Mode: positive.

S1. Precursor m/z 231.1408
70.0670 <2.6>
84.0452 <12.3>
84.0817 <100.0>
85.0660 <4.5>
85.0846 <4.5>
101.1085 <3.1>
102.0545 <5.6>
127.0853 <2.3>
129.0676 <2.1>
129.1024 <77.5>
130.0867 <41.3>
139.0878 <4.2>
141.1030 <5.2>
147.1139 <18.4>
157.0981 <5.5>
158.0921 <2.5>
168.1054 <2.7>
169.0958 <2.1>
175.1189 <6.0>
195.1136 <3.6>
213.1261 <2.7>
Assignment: No confident match or formula. It comes off at 0.2 min.

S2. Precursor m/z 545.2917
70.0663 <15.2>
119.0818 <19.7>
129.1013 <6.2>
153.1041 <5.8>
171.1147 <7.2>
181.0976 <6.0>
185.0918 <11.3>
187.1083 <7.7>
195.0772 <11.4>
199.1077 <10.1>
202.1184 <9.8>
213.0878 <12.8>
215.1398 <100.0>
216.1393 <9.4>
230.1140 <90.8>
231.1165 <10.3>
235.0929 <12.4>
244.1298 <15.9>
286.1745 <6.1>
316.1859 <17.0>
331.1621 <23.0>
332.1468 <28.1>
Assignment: C23H41N6O9+; most likely C23H40N6O9 as [M+H]+. No structure assigned. Estimated probability 0.86. It comes off at 1.5 min.
Peak assignments: 70.0663 C4H8N+ | 119.0818 C4H11N2O2+ | 181.0976 C9H13N2O2+ | 185.0918 C8H13N2O3+ | 187.1083 C8H15N2O3+ | 195.0772 C9H11N2O3+ | 199.1077 C9H15N2O3+ | 202.1184 C8H16N3O3+ | 213.0878 C9H13N2O4+ | 215.1398 C10H19N2O3+ | 216.1393 C14H18NO+ | 230.1140 C9H16N3O4+ | 235.0929 C8H15N2O6+ | 244.1298 C10H18N3O4+ | 316.1859 C12H24N6O4+• | 331.1621 C13H23N4O6+ | 332.1468 C13H22N3O7+
Possible structures for C23H40N6O9 [M+H]+ (probability): CC(C)C(NC(=O)C1CCCN1C(=O)C(NC(=O)C(CCC(N)=O)NC(=O)C(N)C(C)O)C(C)O)C(=O)O (in silico) 0.15 | none of these 0.85

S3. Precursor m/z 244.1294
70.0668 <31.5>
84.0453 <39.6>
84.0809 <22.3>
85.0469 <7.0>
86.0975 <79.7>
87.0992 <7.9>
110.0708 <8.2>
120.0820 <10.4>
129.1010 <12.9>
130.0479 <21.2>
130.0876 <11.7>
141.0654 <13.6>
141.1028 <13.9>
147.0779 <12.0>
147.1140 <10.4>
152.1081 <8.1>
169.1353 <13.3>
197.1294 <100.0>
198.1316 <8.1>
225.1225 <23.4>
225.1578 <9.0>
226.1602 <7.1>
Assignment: Ion formula probably C10H18N3O4+. Possibly formed in the source. It comes off at 1.6 min.

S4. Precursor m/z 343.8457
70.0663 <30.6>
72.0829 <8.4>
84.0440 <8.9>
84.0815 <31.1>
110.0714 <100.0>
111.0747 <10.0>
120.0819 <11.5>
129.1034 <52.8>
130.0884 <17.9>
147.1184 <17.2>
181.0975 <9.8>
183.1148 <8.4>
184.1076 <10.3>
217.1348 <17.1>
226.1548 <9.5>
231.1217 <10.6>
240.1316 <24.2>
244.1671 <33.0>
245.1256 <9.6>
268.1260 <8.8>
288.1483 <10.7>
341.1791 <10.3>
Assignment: By mass alone: 110.0714 C5H8N3+, 84.0815 C5H10N+. Possible markers: 110.0714 (histidine immonium), 84.0815 (lysine or pipecolate immonium). It comes off at 1.6 min.

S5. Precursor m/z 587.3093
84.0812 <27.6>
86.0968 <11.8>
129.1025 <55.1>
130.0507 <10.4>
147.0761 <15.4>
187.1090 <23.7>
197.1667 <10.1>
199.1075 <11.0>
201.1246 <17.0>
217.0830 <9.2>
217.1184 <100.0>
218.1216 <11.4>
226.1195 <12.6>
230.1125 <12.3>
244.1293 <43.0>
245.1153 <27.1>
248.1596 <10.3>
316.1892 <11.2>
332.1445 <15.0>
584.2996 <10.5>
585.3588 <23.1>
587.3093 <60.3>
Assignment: By mass alone: 130.0507 C5H8NO3+, 129.1025 C6H13N2O+, 86.0968 C5H12N+, 84.0812 C5H10N+. Possible markers: 84.0812 (lysine or pipecolate immonium). It comes off at 2.3 min.

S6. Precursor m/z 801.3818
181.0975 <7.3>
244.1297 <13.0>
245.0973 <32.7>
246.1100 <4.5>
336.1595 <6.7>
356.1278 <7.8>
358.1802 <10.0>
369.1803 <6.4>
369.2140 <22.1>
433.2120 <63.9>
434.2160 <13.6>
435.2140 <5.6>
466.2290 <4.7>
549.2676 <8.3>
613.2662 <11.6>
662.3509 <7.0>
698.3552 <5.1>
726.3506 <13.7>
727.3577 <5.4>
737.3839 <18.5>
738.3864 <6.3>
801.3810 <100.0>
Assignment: Losses from the precursor: C2H5NO2 to 726.3506. It comes off at 2.6 min.

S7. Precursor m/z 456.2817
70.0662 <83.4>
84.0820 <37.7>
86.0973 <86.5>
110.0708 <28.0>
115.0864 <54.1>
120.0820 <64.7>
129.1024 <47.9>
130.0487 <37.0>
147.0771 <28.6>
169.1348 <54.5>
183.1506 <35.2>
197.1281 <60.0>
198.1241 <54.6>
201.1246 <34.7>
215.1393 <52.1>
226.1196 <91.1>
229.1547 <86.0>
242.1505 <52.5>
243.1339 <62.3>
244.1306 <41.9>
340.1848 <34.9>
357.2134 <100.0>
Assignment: Ion formula probably C21H38N5O6+. Estimated probability 0.54. It comes off at 2.8 min.
Peak assignments: 70.0662 C4H8N+ | 84.0820 C5H10N+ | 86.0973 C5H12N+ | 110.0708 C5H8N3+ | 115.0864 C5H11N2O+ | 120.0820 C8H10N+ | 129.1024 C6H13N2O+ | 147.0771 C5H11N2O3+ | 169.1348 C9H17N2O+ | 183.1506 C10H19N2O+ | 197.1281 C8H15N5O+• | 198.1241 C9H16N3O2+ | 201.1246 C9H17N2O3+ | 215.1393 C10H19N2O3+ | 226.1196 C10H16N3O3+ | 229.1547 C11H21N2O3+ | 242.1505 C11H20N3O3+ | 243.1339 C11H19N2O4+ | 244.1306 C10H18N3O4+ | 357.2134 C16H29N4O5+ loss of C5H9NO

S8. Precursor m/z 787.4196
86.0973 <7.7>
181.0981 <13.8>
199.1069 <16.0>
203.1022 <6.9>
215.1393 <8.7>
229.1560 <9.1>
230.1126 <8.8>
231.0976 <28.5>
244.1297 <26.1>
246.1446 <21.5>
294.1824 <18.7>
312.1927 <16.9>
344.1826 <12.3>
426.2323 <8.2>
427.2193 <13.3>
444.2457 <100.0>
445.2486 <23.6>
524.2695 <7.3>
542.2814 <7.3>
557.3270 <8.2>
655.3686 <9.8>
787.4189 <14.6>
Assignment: C34H59N8O13+; most likely C34H58N8O13 as [M+H]+. No structure assigned. Estimated probability 0.89. It comes off at 2.9 min.
Peak assignments: 86.0973 C5H12N+ | 181.0981 C9H13N2O2+ | 199.1069 C7H13N5O2+• | 215.1393 C10H19N2O3+ | 229.1560 C11H21N2O3+ | 231.0976 C9H15N2O5+ | 244.1297 C10H18N3O4+ | 294.1824 C15H24N3O3+ | 312.1927 C15H26N3O4+ | 344.1826 C15H26N3O6+ | 426.2323 C14H32N7O8+ | 524.2695 C19H38N7O10+ | 557.3270 C20H45N8O10+ | 655.3686 C30H51N6O10+ | 787.4189 C34H59N8O13+ precursor

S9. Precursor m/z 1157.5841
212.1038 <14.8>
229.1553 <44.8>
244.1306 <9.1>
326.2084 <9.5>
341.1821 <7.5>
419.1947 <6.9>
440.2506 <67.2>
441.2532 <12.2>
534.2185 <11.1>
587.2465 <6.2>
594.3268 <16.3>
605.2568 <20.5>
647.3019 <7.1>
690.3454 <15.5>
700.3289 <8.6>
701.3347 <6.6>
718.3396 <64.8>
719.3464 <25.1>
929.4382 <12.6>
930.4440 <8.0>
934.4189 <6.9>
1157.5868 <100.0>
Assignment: Ion formula probably C53H81N12O17+. Estimated probability 0.51. It comes off at 3.3 min.
Peak assignments: 212.1038 C9H14N3O3+ | 229.1553 C11H21N2O3+ | 326.2084 C16H28N3O4+ | 1157.5868 C53H81N12O17+ precursor

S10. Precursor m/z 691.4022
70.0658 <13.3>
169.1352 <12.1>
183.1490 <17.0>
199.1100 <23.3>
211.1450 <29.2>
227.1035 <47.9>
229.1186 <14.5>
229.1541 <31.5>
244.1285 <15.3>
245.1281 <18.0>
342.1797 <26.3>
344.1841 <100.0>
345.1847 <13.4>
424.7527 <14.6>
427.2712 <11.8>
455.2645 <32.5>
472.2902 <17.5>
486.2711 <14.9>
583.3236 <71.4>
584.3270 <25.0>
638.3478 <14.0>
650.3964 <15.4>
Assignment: By mass alone: 70.0658 C4H8N+. It comes off at 3.8 min.

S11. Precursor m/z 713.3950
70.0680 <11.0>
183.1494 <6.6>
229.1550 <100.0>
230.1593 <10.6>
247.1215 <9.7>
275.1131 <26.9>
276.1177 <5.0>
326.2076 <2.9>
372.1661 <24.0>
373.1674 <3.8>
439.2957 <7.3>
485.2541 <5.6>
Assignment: Ion formula probably C35H53N8O8+. Estimated probability 0.51. It comes off at 4.0 min.
Peak assignments: 183.1494 C10H19N2O+ | 229.1550 C11H21N2O3+ | 275.1131 C12H19O7+ | 372.1661 C17H26NO8+

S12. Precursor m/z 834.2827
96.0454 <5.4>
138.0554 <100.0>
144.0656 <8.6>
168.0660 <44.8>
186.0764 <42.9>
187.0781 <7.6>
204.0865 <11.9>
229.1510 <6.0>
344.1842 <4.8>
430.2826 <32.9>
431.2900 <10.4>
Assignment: Tentatively UDP-3-O-[(3R)-3-hydroxytetradecanoyl]-N-acetyl-glucosamine, CCCCCCCCCCCC(O)CC(=O)OC1C(O)C(CO)OC(OP(=O)(O)OP(=O)(O)OCC2OC(n3ccc(=O)[nH]c3=O)C(O)C2O)C1NC(C)=O or a related isomer (C31H53N3O19P2, [M+H]+). Estimated probability 0.53. It comes off at 4.2 min.
Peak assignments: 96.0454 C5H6NO+ | 138.0554 C7H8NO2+ | 144.0656 C6H10NO3+ | 168.0660 C8H10NO3+ | 186.0764 C8H12NO4+ | 204.0865 C8H14NO5+ | 344.1842 C13H31NO7P+ | 430.2826 C22H40NO7+ | 431.2900 C18H44N2O7P+
Possible structures for C31H53N3O19P2 [M+H]+ (probability): UDP-3-O-[(3R)-3-hydroxytetradecanoyl]-N-acetyl-glucosamine, CCCCCCCCCCCC(O)CC(=O)OC1C(O)C(CO)OC(OP(=O)(O)OP(=O)(O)OCC2OC(n3ccc(=O)[nH]c3=O)C(O)C2O)C1NC(C)=O 0.53 | CCCCCCCCCCCC(O)CC(=O)OC1C(O)C(CO)OC(OP(=O)(OCC2OC(n3ccc(=O)[nH]c3=O)C(O)C2O)OP(=O)(O)O)C1NC(C)=O 0.07 | none of these 0.40

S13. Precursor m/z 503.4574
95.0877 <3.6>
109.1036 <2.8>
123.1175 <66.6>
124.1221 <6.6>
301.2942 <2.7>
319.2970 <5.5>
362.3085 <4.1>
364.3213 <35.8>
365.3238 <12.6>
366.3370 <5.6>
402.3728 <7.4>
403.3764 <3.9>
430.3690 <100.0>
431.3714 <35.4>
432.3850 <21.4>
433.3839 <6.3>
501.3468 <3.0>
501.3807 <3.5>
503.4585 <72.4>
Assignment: Ranked ion formulas (unconfirmed): C32H59N2O2+ 0.68. The first would be C32H58N2O2 as [M+H]+. Assuming C32H59N2O2+: main product ions: 432.3850 C28H50NO2+, 430.3690 C28H48NO2+, 402.3728 C27H48NO+, 366.3370 C23H44NO2+, 364.3213 C23H42NO2+, 123.1175 C9H15+. It comes off at 6.0 min.

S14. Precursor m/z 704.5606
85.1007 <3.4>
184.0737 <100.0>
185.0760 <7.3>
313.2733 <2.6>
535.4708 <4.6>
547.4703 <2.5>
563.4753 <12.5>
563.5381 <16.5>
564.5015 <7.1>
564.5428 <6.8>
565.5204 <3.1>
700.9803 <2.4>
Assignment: Ion formula probably C39H79NO7P+. Likely class: Glycerophospholipids. Estimated probability 0.87. It comes off at 6.7 min.
Peak assignments: 184.0737 C5H15NO4P+ | 564.5015 C35H66NO4+

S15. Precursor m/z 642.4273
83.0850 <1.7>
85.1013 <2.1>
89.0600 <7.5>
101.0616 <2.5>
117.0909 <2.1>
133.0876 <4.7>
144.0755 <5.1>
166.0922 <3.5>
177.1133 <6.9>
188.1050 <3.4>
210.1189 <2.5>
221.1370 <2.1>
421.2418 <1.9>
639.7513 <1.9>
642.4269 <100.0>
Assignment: By mass alone: 89.0600 C4H9O2+, 85.1013 C6H13+. Possible markers: 89.0600 (polyethylene glycol unit). It comes off at 6.8 min.

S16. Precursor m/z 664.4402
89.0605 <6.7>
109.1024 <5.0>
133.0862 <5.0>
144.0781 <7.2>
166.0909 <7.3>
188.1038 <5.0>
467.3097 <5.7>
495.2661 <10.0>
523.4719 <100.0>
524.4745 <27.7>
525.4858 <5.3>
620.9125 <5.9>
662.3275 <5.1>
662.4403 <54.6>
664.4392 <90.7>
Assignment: By mass alone: 133.0862 C6H13O3+, 89.0605 C4H9O2+. It comes off at 6.8 min.

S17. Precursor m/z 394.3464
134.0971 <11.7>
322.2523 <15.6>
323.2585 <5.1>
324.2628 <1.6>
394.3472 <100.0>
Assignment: Ion formula C28H44N+; adduct and structure open. A better scan would help confirm this. It comes off at 7.4 min.

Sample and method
Sample origin: Escherichia coli
Mass spectrometer: impact HD
Preparation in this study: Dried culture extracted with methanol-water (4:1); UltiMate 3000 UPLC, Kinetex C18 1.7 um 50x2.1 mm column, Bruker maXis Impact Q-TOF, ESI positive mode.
Genotype: carries pCap05 vector with Akkermansia BGC
Extract: methanol-water (4:1)
Strain: BL21
Project: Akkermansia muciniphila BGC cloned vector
Keywords: Gut microbiome, Akkermansia muciniphila
Repository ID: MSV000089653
